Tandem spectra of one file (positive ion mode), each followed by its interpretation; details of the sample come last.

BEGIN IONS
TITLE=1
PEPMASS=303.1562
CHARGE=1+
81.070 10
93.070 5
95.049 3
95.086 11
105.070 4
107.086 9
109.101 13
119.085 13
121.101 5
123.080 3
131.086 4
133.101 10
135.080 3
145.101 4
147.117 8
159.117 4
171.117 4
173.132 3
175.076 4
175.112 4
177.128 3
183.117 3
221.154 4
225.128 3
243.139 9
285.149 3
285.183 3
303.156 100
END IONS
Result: Ion formula probably C16H24NaO4+. Elutes at 9.9 min.
Annotated peaks: 303.156 = precursor; 243.139 = C16H19O2+ loss of H5NaO2; 225.128 = C16H17O+ loss of H7NaO3; 221.154 = C14H21O2+ loss of C2H3NaO2; 183.117 = C14H15+ loss of C2H9NaO4; 177.128 = C12H17O+ loss of C4H7NaO3; 175.112 = C12H15O+ loss of C4H9NaO3; 175.076 = C11H11O2+ loss of C5H13NaO2; 173.132 = C13H17+ loss of C3H7NaO4; 171.117 = C13H15+ loss of C3H9NaO4; 159.117 = C12H15+ loss of C4H9NaO4; 147.117 = C11H15+ loss of C5H9NaO4; 145.101 = C11H13+ loss of C5H11NaO4; 135.080 = C9H11O+ loss of C7H13NaO3; 133.101 = C10H13+ loss of C6H11NaO4; 131.086 = C10H11+ loss of C6H13NaO4; 123.080 = C8H11O+ loss of C8H13NaO3; 121.101 = C9H13+ loss of C7H11NaO4; 119.085 = C9H11+ loss of C7H13NaO4; 109.101 = C8H13+ loss of C8H11NaO4; 107.086 = C8H11+ loss of C8H13NaO4; 105.070 = C8H9+ loss of C8H15NaO4; 95.086 = C7H11+; 95.049 = C6H7O+; 93.070 = C7H9+; 81.070 = C6H9+

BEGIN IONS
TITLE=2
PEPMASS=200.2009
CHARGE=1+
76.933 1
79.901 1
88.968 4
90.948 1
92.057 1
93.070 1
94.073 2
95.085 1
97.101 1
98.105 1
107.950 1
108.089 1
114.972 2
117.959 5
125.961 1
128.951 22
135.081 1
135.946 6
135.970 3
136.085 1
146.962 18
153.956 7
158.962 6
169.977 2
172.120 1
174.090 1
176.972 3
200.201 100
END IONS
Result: Ion formula probably C12H26NO+. Elutes at 10.0 min.

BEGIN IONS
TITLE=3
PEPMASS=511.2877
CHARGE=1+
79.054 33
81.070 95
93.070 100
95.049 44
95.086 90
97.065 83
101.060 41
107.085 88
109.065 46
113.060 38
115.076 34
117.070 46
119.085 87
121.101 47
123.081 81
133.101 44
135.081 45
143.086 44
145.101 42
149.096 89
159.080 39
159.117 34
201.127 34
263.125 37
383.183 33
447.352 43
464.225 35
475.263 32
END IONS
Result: Ranked ion formulas (unconfirmed): C31H43O4S+ 0.20. Low-mass fragments fit 159.117 C12H15+, 149.096 C10H13O+, 145.101 C11H13+, 143.086 C11H11+, 135.081 C9H11O+, 133.101 C10H13+, 123.081 C8H11O+, 121.101 C9H13+, 119.085 C9H11+, 117.070 C9H9+, 115.076 C6H11O2+, 113.060 C6H9O2+, 109.065 C7H9O+, 107.085 C8H11+, 101.060 C5H9O2+, 97.065 C6H9O+, 95.086 C7H11+, 95.049 C6H7O+, 93.070 C7H9+, 81.070 C6H9+, 79.054 C6H7+. Elutes at 10.0 min.

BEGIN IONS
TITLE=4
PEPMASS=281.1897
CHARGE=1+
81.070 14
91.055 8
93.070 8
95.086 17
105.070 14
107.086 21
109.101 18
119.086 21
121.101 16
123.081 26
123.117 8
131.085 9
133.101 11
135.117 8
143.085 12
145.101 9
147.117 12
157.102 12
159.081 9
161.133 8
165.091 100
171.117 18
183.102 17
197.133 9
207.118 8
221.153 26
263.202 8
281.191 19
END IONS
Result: Ion formula C20H25O+; adduct and structure open. Elutes at 10.0 min.
Annotated peaks: 281.191 = precursor; 207.118 = C16H15+ loss of C4H10O; 197.133 = C15H17+ loss of C5H8O; 171.117 = C13H15+ loss of C7H10O; 161.133 = C12H17+ loss of C8H8O; 159.081 = C11H11O+ loss of C9H14; 157.102 = C12H13+ loss of C8H12O; 147.117 = C11H15+ loss of C9H10O; 145.101 = C11H13+ loss of C9H12O; 143.085 = C11H11+ loss of C9H14O; 135.117 = C10H15+ loss of C10H10O; 133.101 = C10H13+ loss of C10H12O; 131.085 = C10H11+ loss of C10H14O; 123.117 = C9H15+ loss of C11H10O; 123.081 = C8H11O+ loss of C12H14; 121.101 = C9H13+ loss of C11H12O; 119.086 = C9H11+ loss of C11H14O; 109.101 = C8H13+ loss of C12H12O; 107.086 = C8H11+ loss of C12H14O; 105.070 = C8H9+ loss of C12H16O; 95.086 = C7H11+ loss of C13H14O; 93.070 = C7H9+ loss of C13H16O; 91.055 = C7H7+ loss of C13H18O; 81.070 = C6H9+

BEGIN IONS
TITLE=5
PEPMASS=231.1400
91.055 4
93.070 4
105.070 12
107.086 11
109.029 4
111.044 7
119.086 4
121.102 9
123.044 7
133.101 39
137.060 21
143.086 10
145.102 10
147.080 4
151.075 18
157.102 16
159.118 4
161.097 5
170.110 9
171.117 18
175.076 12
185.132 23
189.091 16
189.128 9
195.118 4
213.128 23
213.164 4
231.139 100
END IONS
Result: Low-mass fragments fit 171.117 C13H15+, 159.118 C12H15+, 157.102 C12H13+, 145.102 C11H13+, 143.086 C11H11+, 133.101 C10H13+, 123.044 C7H7O2+, 121.102 C9H13+, 119.086 C9H11+, 109.029 C6H5O2+, 107.086 C8H11+, 105.070 C8H9+, 91.055 C7H7+. Elutes at 10.0 min.

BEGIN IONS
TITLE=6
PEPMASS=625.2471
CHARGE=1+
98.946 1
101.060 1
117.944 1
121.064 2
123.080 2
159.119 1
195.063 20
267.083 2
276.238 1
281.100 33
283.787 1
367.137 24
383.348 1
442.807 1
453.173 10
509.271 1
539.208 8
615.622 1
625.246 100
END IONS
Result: Tentatively CC1CC(=O)OC(C)CC(=O)OC(C)CC(=O)OC(C)CC(=O)OC(C)CC(=O)OC(C)CC(=O)OC(C)CC(=O)O1 (C28H42O14, [M+Na]+). Likely class: Carboxylic acids and derivatives. Elutes at 10.0 min.
Annotated peaks: 625.246 = precursor; 509.271 = C25H42NaO9+ loss of C3O5; 453.173 = C20H30NaO10+ loss of C8H12O4; 367.137 = C16H24NaO8+; 281.100 = C12H18NaO6+; 267.083 = C11H16NaO6+; 195.063 = C8H12NaO4+; 123.080 = C8H11O+; 121.064 = C8H9O+; 101.060 = C5H9O2+
Structure candidates for C28H42O14 [M+Na]+, most likely first: 0.57 CC1CC(=O)OC(C)CC(=O)OC(C)CC(=O)OC(C)CC(=O)OC(C)CC(=O)OC(C)CC(=O)OC(C)CC(=O)O1; 0.06 CCC1OC(=O)C(CC)OC(=O)C(CC)OC(=O)C(CC)OC(=O)C(CC)OC(=O)C(CC)OC(=O)C(CC)OC1=O; 0.37 not listed

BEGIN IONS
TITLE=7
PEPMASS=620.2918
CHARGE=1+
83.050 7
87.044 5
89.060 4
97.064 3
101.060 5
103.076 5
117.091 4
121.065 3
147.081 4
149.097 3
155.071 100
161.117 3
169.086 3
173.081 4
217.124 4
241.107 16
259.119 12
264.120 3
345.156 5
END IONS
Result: Likely formula C28H42O14 ([M+NH4]+, ion C28H46NO14+). Elutes at 10.0 min.
Annotated peaks: 345.156 = C16H25O8+; 259.119 = C12H19O6+; 241.107 = C12H17O5+; 217.124 = C14H17O2+; 155.071 = C8H11O3+; 103.076 = C5H11O2+; 101.060 = C5H9O2+; 89.060 = C4H9O2+; 87.044 = C4H7O2+; 83.050 = C5H7O+
Structure candidates for C28H42O14 [M+NH4]+, most likely first: 0.46 CC1CC(=O)OC(C)CC(=O)OC(C)CC(=O)OC(C)CC(=O)OC(C)CC(=O)OC(C)CC(=O)OC(C)CC(=O)O1; 0.13 CCC1OC(=O)C(CC)OC(=O)C(CC)OC(=O)C(CC)OC(=O)C(CC)OC(=O)C(CC)OC(=O)C(CC)OC1=O; 0.41 not listed

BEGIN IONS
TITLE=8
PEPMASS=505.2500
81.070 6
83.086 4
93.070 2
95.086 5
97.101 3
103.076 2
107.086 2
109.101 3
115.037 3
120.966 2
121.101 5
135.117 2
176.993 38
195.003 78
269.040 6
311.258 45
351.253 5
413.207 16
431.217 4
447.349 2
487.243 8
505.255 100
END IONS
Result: Low-mass fragments fit 121.101 C9H13+, 95.086 C7H11+, 83.086 C6H11+, 81.070 C6H9+. Elutes at 10.1 min.

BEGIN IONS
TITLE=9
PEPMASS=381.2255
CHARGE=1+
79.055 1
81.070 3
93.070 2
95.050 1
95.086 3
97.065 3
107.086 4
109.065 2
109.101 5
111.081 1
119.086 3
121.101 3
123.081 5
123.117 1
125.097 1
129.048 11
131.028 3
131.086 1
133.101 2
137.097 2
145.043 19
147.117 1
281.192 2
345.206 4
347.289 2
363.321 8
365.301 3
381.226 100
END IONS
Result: Low-mass fragments fit 147.117 C11H15+, 137.097 C9H13O+, 133.101 C10H13+, 131.086 C10H11+, 125.097 C8H13O+, 123.117 C9H15+, 123.081 C8H11O+, 121.101 C9H13+, 119.086 C9H11+, 111.081 C7H11O+, 109.101 C8H13+, 109.065 C7H9O+, 107.086 C8H11+, 97.065 C6H9O+, 95.086 C7H11+, 95.050 C6H7O+, 93.070 C7H9+, 81.070 C6H9+, 79.055 C6H7+. Elutes at 10.2 min.

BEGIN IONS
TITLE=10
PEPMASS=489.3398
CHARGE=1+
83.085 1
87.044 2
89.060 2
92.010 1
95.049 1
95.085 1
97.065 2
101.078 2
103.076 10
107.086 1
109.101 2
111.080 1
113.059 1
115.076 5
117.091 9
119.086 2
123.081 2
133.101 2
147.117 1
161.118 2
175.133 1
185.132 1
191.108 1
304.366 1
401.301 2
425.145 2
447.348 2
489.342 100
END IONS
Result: Likely formula C24H50O8 ([M+Na]+, ion C24H50NaO8+). Another ion of the same compound would help confirm this. Elutes at 10.3 min.
Annotated peaks: 489.342 = precursor; 191.108 = C12H15O2+; 185.132 = C14H17+; 175.133 = C9H19O3+; 161.118 = C8H17O3+; 147.117 = C11H15+; 133.101 = C10H13+; 123.081 = C8H11O+; 119.086 = C9H11+; 117.091 = C6H13O2+; 115.076 = C6H11O2+; 113.059 = C6H9O2+; 111.080 = C7H11O+; 109.101 = C8H13+; 107.086 = C8H11+; 103.076 = C5H11O2+; 97.065 = C6H9O+; 95.085 = C7H11+; 95.049 = C6H7O+; 89.060 = C4H9O2+; 87.044 = C4H7O2+; 83.085 = C6H11+

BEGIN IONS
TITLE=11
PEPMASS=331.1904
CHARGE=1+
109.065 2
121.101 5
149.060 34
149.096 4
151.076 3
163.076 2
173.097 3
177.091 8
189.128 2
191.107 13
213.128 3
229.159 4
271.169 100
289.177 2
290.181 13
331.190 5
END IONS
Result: Likely formula C20H26O4 ([M+H]+, ion C20H27O4+). Elutes at 10.4 min.
Annotated peaks: 331.190 = precursor; 271.169 = C18H23O2+ loss of C2H4O2; 229.159 = C16H21O+ loss of C4H6O3; 191.107 = C12H15O2+ loss of C8H12O2; 177.091 = C11H13O2+ loss of C9H14O2; 149.096 = C10H13O+ loss of C10H14O3; 149.060 = C9H9O2+ loss of C11H18O2; 121.101 = C9H13+

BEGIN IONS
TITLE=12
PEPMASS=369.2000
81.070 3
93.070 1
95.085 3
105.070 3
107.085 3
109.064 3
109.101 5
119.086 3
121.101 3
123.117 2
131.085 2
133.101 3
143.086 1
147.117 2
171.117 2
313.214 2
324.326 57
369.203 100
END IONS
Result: Low-mass fragments fit 121.101 C9H13+, 119.086 C9H11+, 109.101 C8H13+, 107.085 C8H11+, 95.085 C7H11+, 81.070 C6H9+. Elutes at 10.4 min.

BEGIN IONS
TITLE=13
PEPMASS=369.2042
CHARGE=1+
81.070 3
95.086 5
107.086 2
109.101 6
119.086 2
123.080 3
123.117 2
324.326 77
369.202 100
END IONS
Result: Ion formula C21H30NaO4+; adduct and structure open. This scan alone may not settle the call. Elutes at 10.5 min.

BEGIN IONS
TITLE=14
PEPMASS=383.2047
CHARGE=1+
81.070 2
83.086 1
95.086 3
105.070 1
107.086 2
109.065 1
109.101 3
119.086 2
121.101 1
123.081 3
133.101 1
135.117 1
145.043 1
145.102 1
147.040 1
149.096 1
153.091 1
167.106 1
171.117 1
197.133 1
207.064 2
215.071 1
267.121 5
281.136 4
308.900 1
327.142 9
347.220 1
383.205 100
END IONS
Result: Tentatively Tributyl citrate, CCCCOC(=O)CC(O)(CC(=O)OCCCC)C(=O)OCCCC (C18H32O7, [M+Na]+). Likely class: Carboxylic acids and derivatives. Elutes at 10.5 min.
Annotated peaks: 383.205 = precursor; 327.142 = C14H24NaO7+ loss of C4H8; 281.136 = C13H22NaO5+ loss of C5H10O2; 267.121 = C12H20NaO5+ loss of C6H12O2; 207.064 = C9H12NaO4+ loss of C9H20O3; 197.133 = C15H17+ loss of C3H15NaO7; 171.117 = C13H15+; 167.106 = C10H15O2+; 153.091 = C9H13O2+; 149.096 = C10H13O+; 145.102 = C11H13+; 135.117 = C10H15+; 133.101 = C10H13+; 123.081 = C8H11O+; 121.101 = C9H13+; 119.086 = C9H11+; 109.101 = C8H13+; 109.065 = C7H9O+; 107.086 = C8H11+; 105.070 = C8H9+; 95.086 = C7H11+; 83.086 = C6H11+; 81.070 = C6H9+
Structure candidates for C18H32O7 [M+Na]+, most likely first: 0.61 Tributyl citrate, CCCCOC(=O)CC(O)(CC(=O)OCCCC)C(=O)OCCCC; 0.39 not listed

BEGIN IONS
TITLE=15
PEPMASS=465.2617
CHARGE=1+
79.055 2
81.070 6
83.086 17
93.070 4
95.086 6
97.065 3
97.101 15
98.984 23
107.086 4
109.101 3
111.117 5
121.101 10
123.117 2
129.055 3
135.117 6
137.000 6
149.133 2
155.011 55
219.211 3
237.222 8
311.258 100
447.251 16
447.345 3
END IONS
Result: Ion formula probably C22H42O8P+. Elutes at 10.6 min.
Annotated peaks: 447.251 = C22H40O7P+ loss of H2O; 311.258 = C19H35O3+ loss of C3H7O5P; 237.222 = C16H29O+; 155.011 = C3H8O5P+; 137.000 = C3H6O4P+; 135.117 = C10H15+; 121.101 = C9H13+; 111.117 = C8H15+; 98.984 = H4O4P+; 97.101 = C7H13+; 95.086 = C7H11+; 83.086 = C6H11+; 81.070 = C6H9+

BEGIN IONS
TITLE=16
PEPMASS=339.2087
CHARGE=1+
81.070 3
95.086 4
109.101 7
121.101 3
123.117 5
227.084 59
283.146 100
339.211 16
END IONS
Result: Ranked ion formulas (unconfirmed): C19H32O3P+ 0.29; C20H32ClO2+ 0.17. Precursor loses C4H8 to 283.146. Low-mass fragments fit 109.101 C8H13+. Elutes at 10.6 min.

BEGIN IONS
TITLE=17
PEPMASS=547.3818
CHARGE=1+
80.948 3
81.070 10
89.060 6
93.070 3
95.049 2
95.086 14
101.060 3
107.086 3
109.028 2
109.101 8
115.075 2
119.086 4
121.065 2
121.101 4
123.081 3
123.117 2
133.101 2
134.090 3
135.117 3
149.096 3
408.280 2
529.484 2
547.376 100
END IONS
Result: Low-mass fragments fit 149.096 C10H13O+, 135.117 C10H15+, 133.101 C10H13+, 123.117 C9H15+, 123.081 C8H11O+, 121.101 C9H13+, 121.065 C8H9O+, 119.086 C9H11+, 115.075 C6H11O2+, 109.101 C8H13+, 109.028 C6H5O2+, 107.086 C8H11+, 101.060 C5H9O2+, 95.086 C7H11+, 95.049 C6H7O+, 93.070 C7H9+, 89.060 C4H9O2+, 81.070 C6H9+. Elutes at 10.6 min.

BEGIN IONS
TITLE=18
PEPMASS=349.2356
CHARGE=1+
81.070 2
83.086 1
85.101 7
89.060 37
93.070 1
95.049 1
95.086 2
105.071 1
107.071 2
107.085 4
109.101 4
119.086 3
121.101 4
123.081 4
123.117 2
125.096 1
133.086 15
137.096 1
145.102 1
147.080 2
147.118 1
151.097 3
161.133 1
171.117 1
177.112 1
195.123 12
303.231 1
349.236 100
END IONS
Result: Ion formula probably C19H34NaO4+. Elutes at 10.6 min.
Annotated peaks: 349.236 = precursor; 151.097 = C6H15O4+ loss of C13H19Na; 147.080 = C10H11O+; 145.102 = C11H13+; 137.096 = C9H13O+; 123.117 = C9H15+; 123.081 = C8H11O+; 121.101 = C9H13+; 119.086 = C9H11+; 109.101 = C8H13+; 107.085 = C8H11+; 107.071 = C4H11O3+; 95.086 = C7H11+; 85.101 = C6H13+; 81.070 = C6H9+

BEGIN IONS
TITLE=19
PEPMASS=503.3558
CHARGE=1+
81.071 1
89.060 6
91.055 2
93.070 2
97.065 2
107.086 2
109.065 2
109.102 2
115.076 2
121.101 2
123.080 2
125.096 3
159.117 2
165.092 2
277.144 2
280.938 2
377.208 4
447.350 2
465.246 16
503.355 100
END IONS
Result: Likely formula C25H52O8 ([M+Na]+, ion C25H52NaO8+). Another ion of the same compound would help confirm this. Elutes at 10.6 min.
Annotated peaks: 503.355 = precursor; 159.117 = C12H15+; 125.096 = C8H13O+; 123.080 = C8H11O+; 121.101 = C9H13+; 115.076 = C6H11O2+; 109.102 = C8H13+; 109.065 = C7H9O+; 107.086 = C8H11+; 97.065 = C6H9O+; 93.070 = C7H9+; 91.055 = C7H7+; 89.060 = C4H9O2+; 81.071 = C6H9+

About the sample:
Organism or sample type: Pseudo-nitzschia delicatissima
Instrument: Q-Exactive
Study design: Untargeted metabolomics of dissolved organic matter from cultures of five Pseudo-nitzschia species and from coastal seawater samples. Cultures were sampled as filtered (DOM) or unfiltered material, alongside culture medium and procedure blanks.
This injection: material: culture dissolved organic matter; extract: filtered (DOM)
Project: Pseudonitzschia Metabolomes
Keywords: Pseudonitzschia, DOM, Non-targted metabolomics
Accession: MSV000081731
